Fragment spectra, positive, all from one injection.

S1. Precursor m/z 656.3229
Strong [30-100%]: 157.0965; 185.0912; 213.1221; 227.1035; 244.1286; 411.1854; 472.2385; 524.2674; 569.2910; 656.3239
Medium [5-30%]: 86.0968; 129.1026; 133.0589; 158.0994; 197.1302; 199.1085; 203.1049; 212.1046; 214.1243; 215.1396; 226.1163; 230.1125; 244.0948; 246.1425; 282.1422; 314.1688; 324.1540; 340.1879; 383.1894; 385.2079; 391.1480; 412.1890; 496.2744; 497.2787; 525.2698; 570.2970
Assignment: Tentatively CCC(C)C(NC(=O)C(CCC(=O)O)NC(=O)C1CCCN1C(=O)C1CCCN1C(=O)C(N)CO)C(=O)NC(CC(N)=O)C(=O)O or a related isomer (C28H45N7O11, [M+H]+). Estimated probability 0.50. Observed at 132 s.
Assigned peaks: 86.0968 C5H12N+; 129.1026 C6H13N2O+; 157.0965 C7H13N2O2+; 185.0912 C8H13N2O3+; 197.1302 C10H17N2O2+; 199.1085 C9H15N2O3+; 215.1396 C10H19N2O3+; 246.1425 C10H20N3O4+; 569.2910 C25H41N6O9+; 656.3239 C28H46N7O11+ precursor
Structure candidates for C28H45N7O11 [M+H]+, most likely first: CCC(C)C(NC(=O)C(CCC(=O)O)NC(=O)C1CCCN1C(=O)C1CCCN1C(=O)C(N)CO)C(=O)NC(CC(N)=O)C(=O)O 28%; other 72%

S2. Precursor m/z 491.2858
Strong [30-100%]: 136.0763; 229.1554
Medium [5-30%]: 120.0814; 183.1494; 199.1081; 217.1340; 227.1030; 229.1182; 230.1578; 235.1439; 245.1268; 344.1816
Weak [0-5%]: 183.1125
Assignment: Tentative composition C25H39N4O6+. Estimated probability 0.57. Observed at 193 s.
Assigned peaks: 120.0814 C8H10N+; 136.0763 C8H10NO+; 183.1125 C9H15N2O2+; 183.1494 C10H19N2O+; 199.1081 C9H15N2O3+; 217.1340 C13H17N2O+; 227.1030 C10H15N2O4+; 229.1182 C10H17N2O4+; 229.1554 C11H21N2O3+; 235.1439 C13H19N2O2+; 344.1816 C15H26N3O6+

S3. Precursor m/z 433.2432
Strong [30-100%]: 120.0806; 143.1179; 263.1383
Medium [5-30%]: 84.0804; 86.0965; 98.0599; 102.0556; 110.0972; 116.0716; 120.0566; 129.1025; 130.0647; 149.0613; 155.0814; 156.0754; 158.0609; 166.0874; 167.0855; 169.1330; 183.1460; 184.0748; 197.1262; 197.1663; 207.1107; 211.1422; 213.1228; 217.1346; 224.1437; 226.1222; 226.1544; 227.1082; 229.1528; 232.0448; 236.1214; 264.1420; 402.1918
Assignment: Tentative composition C22H33N4O5+. Another ion of the same compound would help confirm this. Estimated probability 0.64. Observed at 219 s.
Assigned peaks: 84.0804 C5H10N+; 86.0965 C5H12N+; 98.0599 C5H8NO+; 102.0556 C4H8NO2+; 110.0972 C7H12N+; 116.0716 C5H10NO2+; 120.0566 C6H6N3+; 120.0806 C8H10N+; 129.1025 C6H13N2O+; 130.0647 C9H8N+; 143.1179 C7H15N2O+; 149.0613 C9H9O2+; 155.0814 C7H11N2O2+; 156.0754 C6H10N3O2+; 158.0609 C10H8NO+; 166.0874 C9H12NO2+; 167.0855 C13H11+; 169.1330 C9H17N2O+; 184.0748 C12H10NO+; 197.1262 C5H17N4O4+; 197.1663 C11H21N2O+; 213.1228 C10H17N2O3+; 217.1346 C13H17N2O+; 224.1437 C16H18N+; 226.1222 C15H16NO+; 226.1544 C11H20N3O2+; 227.1082 C15H15O2+; 229.1528 C11H21N2O3+

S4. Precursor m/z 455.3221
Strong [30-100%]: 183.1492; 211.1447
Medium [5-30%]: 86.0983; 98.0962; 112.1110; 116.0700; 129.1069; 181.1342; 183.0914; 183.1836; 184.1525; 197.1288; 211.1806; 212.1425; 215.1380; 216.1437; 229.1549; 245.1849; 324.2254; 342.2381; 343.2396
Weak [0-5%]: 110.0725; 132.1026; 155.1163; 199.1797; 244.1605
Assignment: Likely formula C23H42N4O5 ([M+H]+, ion C23H43N4O5+). Estimated probability 0.84. Observed at 224 s.
Assigned peaks: 86.0983 C5H12N+; 98.0962 C6H12N+; 112.1110 C7H14N+; 116.0700 C5H10NO2+; 132.1026 C6H14NO2+; 155.1163 C8H15N2O+; 181.1342 C10H17N2O+; 183.0914 C12H11N2+; 183.1492 C10H19N2O+; 183.1836 C11H23N2+; 197.1288 C10H17N2O2+; 199.1797 C11H23N2O+; 211.1447 C11H19N2O2+; 211.1806 C12H23N2O+; 212.1425 C15H18N+; 215.1380 C10H19N2O3+; 229.1549 C11H21N2O3+; 245.1849 C12H25N2O3+; 324.2254 C17H30N3O3+; 342.2381 C17H32N3O4+
Structure candidates for C23H42N4O5 [M+H]+, most likely first: CCC(C)C(N)C(=O)N1CCCC1C(=O)NC(C(=O)NC(C(=O)O)C(C)CC)C(C)CC (in silico) 8%; CC(C)CC(N)C(=O)N1CCCC1C(=O)NC(CC(C)C)C(=O)NC(CC(C)C)C(=O)O 5%; other 87%

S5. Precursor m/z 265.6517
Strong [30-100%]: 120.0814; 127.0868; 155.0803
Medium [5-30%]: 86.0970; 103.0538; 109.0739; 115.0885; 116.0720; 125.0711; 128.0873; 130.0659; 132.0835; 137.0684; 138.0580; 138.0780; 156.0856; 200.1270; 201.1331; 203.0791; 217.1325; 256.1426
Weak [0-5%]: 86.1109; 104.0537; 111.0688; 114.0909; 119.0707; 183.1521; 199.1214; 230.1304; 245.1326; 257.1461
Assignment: No confident formula. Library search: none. Observed at 225 s.

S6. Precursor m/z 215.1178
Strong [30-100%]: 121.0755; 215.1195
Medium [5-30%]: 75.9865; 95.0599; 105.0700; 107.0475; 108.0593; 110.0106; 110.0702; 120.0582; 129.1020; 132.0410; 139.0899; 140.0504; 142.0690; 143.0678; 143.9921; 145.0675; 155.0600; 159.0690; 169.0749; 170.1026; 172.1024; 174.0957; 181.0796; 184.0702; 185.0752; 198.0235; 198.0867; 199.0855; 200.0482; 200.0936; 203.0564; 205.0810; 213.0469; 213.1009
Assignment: Tentative composition C13H15N2O+. Observed at 225 s.

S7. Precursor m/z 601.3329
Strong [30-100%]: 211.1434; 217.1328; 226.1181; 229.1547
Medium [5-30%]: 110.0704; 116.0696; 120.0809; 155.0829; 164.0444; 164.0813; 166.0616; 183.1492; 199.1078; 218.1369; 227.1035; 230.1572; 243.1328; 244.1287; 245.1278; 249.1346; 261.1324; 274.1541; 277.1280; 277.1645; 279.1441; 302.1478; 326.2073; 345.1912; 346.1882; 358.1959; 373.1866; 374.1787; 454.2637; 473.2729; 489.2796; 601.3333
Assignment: Likely formula C30H44N6O7 ([M+H]+, ion C30H45N6O7+). This scan alone may not settle the call. Estimated probability 0.74. Observed at 226 s.
Assigned peaks: 110.0704 C5H8N3+; 116.0696 C5H10NO2+; 120.0809 C8H10N+; 155.0829 C7H11N2O2+; 164.0813 C8H10N3O+; 166.0616 C7H8N3O2+; 183.1492 C10H19N2O+; 199.1078 C9H15N2O3+; 211.1434 C11H19N2O2+; 217.1328 C13H17N2O+; 226.1181 C10H16N3O3+; 229.1547 C11H21N2O3+; 244.1287 C10H18N3O4+; 245.1278 C14H17N2O2+; 358.1959 C16H28N3O6+; 601.3333 C30H45N6O7+ precursor

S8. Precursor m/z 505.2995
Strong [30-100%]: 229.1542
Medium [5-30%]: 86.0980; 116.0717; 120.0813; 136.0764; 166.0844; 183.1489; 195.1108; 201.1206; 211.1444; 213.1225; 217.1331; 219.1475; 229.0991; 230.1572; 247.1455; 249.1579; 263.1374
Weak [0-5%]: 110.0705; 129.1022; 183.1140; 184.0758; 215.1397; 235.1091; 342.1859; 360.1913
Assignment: Low-mass fragments fit 116.0717 C5H10NO2+, 86.0980 C5H12N+. No confident formula. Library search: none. Observed at 227 s.

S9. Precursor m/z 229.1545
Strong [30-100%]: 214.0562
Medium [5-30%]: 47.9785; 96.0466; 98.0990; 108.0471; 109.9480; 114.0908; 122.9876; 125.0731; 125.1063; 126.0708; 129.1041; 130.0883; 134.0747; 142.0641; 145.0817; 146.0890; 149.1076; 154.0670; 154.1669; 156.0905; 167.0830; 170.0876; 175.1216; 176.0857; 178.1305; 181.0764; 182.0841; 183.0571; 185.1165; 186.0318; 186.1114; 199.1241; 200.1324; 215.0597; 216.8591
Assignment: Low-mass fragments fit 130.0883 C6H12NO2+, 129.1041 C6H13N2O+. No confident formula. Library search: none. Observed at 236 s.

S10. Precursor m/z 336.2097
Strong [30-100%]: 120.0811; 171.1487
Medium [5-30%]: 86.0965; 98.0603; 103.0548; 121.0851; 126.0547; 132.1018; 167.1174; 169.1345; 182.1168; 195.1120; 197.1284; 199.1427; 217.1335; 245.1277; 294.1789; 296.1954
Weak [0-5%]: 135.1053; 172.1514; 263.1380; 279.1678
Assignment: Low-mass fragments fit 103.0548 C8H7+, 86.0965 C5H12N+. No confident formula. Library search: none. Observed at 245 s.

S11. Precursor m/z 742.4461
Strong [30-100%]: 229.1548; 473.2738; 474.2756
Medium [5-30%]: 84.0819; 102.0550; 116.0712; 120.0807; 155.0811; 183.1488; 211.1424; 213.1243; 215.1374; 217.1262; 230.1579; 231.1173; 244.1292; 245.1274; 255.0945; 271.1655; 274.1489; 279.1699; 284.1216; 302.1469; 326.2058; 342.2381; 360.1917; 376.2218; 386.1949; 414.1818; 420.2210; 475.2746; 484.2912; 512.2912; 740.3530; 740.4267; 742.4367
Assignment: Tentative composition C38H60N7O8+. This scan alone may not settle the call. Estimated probability 0.71. Observed at 252 s.
Assigned peaks: 84.0819 C5H10N+; 102.0550 C4H8NO2+; 116.0712 C5H10NO2+; 120.0807 C8H10N+; 155.0811 C7H11N2O2+; 183.1488 C10H19N2O+; 213.1243 C10H17N2O3+; 229.1548 C11H21N2O3+; 231.1173 C18H15+; 279.1699 C15H23N2O3+; 414.1818 C20H24N5O5+
Structure candidates for C38H59N7O8 [M+H]+, most likely first: CCC(C)C(NC(=O)C(NC(=O)C1CCCN1C(=O)C(Cc1ccccc1)NC(=O)C1CCCN1C(=O)CN)C(C)CC)C(=O)NC(C(=O)O)C(C)C 18%; CCC(C)C(NC(=O)C1CCCN1C(=O)C(Cc1ccccc1)NC(=O)C1CCCN1C(=O)CN)C(=O)NC(CC(C)C)C(=O)NC(C(=O)O)C(C)C 14%; other 68%

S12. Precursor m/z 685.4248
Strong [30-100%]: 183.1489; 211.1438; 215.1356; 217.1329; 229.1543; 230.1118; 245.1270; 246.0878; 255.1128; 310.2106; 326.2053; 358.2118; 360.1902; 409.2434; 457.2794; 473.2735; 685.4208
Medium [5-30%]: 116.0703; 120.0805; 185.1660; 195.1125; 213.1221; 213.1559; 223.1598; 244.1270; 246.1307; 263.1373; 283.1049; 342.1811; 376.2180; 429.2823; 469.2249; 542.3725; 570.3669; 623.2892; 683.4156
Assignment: Tentative composition C36H57N6O7+. This scan alone may not settle the call. Estimated probability 0.72. Observed at 255 s.
Assigned peaks: 116.0703 C5H10NO2+; 120.0805 C8H10N+; 183.1489 C10H19N2O+; 185.1660 C10H21N2O+; 195.1125 C10H15N2O2+; 211.1438 C11H19N2O2+; 217.1329 C13H17N2O+; 229.1543 C11H21N2O3+; 246.0878 C12H12N3O3+; 255.1128 C15H15N2O2+; 570.3669 C31H48N5O5+

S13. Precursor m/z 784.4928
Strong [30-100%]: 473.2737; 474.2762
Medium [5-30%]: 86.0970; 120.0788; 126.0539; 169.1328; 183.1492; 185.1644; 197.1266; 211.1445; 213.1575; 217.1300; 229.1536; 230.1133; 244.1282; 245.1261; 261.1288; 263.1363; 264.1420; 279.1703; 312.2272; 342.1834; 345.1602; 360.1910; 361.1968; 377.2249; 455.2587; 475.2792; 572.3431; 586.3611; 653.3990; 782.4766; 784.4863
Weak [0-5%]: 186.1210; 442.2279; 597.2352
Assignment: Likely formula C41H65N7O8 ([M+H]+, ion C41H66N7O8+). Estimated probability 0.80. Observed at 269 s.
Assigned peaks: 86.0970 C5H12N+; 169.1328 C9H17N2O+; 183.1492 C10H19N2O+; 185.1644 C10H21N2O+; 211.1445 C11H19N2O2+; 217.1300 C8H17N4O3+; 229.1536 C11H21N2O3+; 279.1703 C15H23N2O3+

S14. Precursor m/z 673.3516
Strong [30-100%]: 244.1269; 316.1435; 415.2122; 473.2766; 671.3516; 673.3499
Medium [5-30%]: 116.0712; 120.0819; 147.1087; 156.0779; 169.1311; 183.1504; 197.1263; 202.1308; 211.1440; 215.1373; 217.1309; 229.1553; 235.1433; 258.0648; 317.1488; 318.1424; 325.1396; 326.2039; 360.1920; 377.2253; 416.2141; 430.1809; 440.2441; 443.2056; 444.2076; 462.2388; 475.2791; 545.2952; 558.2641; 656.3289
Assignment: Likely formula C31H50N6O9 ([M+Na]+, ion C31H50N6NaO9+). Another ion of the same compound would help confirm this. Estimated probability 0.81. Observed at 271 s.
Assigned peaks: 116.0712 C5H10NO2+; 120.0819 C8H10N+; 169.1311 C7H18N2NaO+; 183.1504 C10H19N2O+; 656.3289 C31H47N5NaO9+; 673.3499 C31H50N6NaO9+ precursor

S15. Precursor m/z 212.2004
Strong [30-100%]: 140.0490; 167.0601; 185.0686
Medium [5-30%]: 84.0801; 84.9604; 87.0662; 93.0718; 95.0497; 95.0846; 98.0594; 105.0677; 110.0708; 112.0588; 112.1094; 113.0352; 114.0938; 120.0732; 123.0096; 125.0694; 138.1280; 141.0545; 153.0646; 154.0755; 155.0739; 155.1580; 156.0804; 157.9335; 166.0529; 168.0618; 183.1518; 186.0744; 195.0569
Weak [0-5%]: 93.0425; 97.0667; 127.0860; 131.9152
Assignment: Low-mass fragments fit 84.0801 C5H10N+. No confident formula. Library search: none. Observed at 272 s.

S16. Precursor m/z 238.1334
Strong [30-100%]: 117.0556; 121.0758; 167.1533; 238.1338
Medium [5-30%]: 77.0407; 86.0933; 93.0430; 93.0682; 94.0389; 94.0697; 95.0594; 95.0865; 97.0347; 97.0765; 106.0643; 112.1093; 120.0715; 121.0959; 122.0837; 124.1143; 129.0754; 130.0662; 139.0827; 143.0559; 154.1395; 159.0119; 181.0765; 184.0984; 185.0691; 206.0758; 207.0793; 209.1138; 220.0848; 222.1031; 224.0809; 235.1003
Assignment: Likely formula C15H15N3 ([M+H]+, ion C15H16N3+). Likely class: Indoles and derivatives. This scan alone may not settle the call. Estimated probability 0.91. Observed at 282 s.
Assigned peaks: 93.0430 C5H5N2+; 93.0682 C7H9+; 94.0389 C4H4N3+; 95.0594 C5H7N2+; 95.0865 C7H11+; 97.0765 C5H9N2+; 106.0643 C7H8N+; 121.0758 C7H9N2+; 130.0662 C9H8N+; 181.0765 C12H9N2+; 222.1031 C14H12N3+; 238.1338 C15H16N3+ precursor

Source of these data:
Source given for the study: environmental samples
Acquired on: maXis
Preparation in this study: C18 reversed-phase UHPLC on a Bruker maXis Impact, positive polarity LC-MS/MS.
Material: bacterial isolate
Setting: cave
Title: Cave Bacteria Metabolic Profiling
Tags: Cave Bacteria
